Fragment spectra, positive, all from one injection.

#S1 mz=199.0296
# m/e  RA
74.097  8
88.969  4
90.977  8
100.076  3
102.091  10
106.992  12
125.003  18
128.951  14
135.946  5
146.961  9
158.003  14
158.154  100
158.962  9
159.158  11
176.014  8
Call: Reads as iron adduct ion (FeC7H13NO2+). Retention time: 70 s.

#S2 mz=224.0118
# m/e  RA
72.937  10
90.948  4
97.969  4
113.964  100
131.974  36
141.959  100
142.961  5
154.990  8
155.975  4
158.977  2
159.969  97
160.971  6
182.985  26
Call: Likely inorganic or metal-containing ion. Retention time: 72 s.

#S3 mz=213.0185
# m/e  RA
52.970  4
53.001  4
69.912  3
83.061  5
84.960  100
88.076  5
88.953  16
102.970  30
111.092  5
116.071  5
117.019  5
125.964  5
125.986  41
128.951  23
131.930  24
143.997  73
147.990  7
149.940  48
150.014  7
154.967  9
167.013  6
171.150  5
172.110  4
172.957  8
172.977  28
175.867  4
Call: Likely inorganic or metal-containing ion. Retention time: 72 s.

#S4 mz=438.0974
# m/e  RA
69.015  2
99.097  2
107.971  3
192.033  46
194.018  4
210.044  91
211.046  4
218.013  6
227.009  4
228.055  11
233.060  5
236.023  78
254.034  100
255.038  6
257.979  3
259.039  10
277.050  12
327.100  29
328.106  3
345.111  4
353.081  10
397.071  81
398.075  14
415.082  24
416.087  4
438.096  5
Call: Candidate ion formulas, none certain: C18H20N3O8S+, score 0.17. Retention time: 83 s.

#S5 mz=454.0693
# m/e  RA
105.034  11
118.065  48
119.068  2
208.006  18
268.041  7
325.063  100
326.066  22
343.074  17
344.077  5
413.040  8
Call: Candidate ion formulas, none certain: C21H16N3O7S+, score 0.23. Fragments with one fitting formula: 118.065 C8H8N+. Retention time: 85 s.

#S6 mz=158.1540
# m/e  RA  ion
57.070  8  C4H9+
59.061  2
70.066  5  C4H8N+
71.960  1
72.044  2  C3H6NO+
72.081  24  C4H10N+
74.060  1
75.056  2
76.040  2
78.880  1
85.076  1
86.084  1
87.055  1
95.086  1  C7H11+
97.991  1
98.060  4
100.040  1
100.075  1  C5H10NO+
102.091  34  C5H12NO+
103.094  2
112.075  1
113.107  2
115.087  1
116.070  10
116.107  2  C6H14NO+
118.086  10
123.116  2  C9H15+
140.070  1
141.103  1
158.154  100  precursor
Call: Likely formula C9H19NO ([M+H]+, ion C9H20NO+). Retention time: 86 s.

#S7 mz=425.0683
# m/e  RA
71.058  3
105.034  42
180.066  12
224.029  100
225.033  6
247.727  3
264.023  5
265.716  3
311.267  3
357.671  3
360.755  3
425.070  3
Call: Candidate ion formulas, none certain: C14H21N2O9S2+, score 0.21. Retention time: 87 s.

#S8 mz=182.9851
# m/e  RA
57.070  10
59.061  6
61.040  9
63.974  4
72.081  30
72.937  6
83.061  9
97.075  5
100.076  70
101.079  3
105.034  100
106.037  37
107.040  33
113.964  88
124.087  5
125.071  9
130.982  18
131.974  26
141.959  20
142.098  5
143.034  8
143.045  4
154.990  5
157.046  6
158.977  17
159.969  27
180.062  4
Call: Likely inorganic or metal-containing ion. A better scan would help confirm this. Retention time: 90 s.

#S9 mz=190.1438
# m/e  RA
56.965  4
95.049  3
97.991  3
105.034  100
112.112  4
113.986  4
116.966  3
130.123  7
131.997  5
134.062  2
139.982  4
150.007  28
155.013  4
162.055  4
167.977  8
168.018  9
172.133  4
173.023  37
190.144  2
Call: Best ion formula, uncertain: C9H20NO3+. Much of the strong signal is not assigned to this ion. Retention time: 90 s.

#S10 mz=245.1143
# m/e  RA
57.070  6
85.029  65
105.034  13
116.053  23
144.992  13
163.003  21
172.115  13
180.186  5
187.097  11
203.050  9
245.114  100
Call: Best ion formula, uncertain: C11H21N2S2+. A better scan would help confirm this. Retention time: 91 s.

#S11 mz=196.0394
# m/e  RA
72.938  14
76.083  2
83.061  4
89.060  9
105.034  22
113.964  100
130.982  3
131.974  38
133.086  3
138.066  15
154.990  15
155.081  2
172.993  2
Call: Unknown. Retention time: 91 s.

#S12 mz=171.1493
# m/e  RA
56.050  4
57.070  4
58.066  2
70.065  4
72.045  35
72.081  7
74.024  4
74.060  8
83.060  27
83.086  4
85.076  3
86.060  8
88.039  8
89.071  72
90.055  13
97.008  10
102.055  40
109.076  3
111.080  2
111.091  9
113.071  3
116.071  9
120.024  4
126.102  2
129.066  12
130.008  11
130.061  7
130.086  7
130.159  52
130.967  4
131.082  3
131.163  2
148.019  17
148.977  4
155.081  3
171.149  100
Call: Best ion formula, uncertain: C9H19N2O+. A better scan would help confirm this. Retention time: 93 s.

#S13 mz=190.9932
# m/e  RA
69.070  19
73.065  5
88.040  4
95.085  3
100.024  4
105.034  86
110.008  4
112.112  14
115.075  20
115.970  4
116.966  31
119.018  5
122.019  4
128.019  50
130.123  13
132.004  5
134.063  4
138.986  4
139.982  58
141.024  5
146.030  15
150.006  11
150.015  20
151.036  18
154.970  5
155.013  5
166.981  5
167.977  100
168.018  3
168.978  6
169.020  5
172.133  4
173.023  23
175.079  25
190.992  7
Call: Likely inorganic or metal-containing ion. A better scan would help confirm this. Retention time: 93 s.

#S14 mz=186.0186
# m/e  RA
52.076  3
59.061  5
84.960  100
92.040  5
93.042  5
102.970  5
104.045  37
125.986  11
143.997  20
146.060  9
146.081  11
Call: No annotation. Retention time: 94 s.

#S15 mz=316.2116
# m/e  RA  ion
66.960  3
81.070  5  C6H9+
83.060  4
102.091  100  C5H12NO+
103.095  4
112.026  3
119.012  4
123.117  28  C9H15+
124.121  4
152.135  3
185.069  3
208.913  3
236.856  4
249.103  3
262.022  3
316.212  67  precursor
Call: Likely formula C16H29NO5 ([M+H]+, ion C16H30NO5+). A better scan would help confirm this. Retention time: 98 s.

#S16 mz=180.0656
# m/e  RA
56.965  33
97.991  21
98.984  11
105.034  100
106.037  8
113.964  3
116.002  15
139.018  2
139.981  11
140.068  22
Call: The ion is C9H10NO3+. Much of the strong signal is not assigned to this ion. Retention time: 98 s.

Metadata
Organism: Rattus norvegicus
Instrument: Q Exactive
Preparation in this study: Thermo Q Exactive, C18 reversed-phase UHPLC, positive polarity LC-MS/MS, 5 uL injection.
Material: plasma
Method: C18 RP-UHPLC, Q Exactive, positive mode
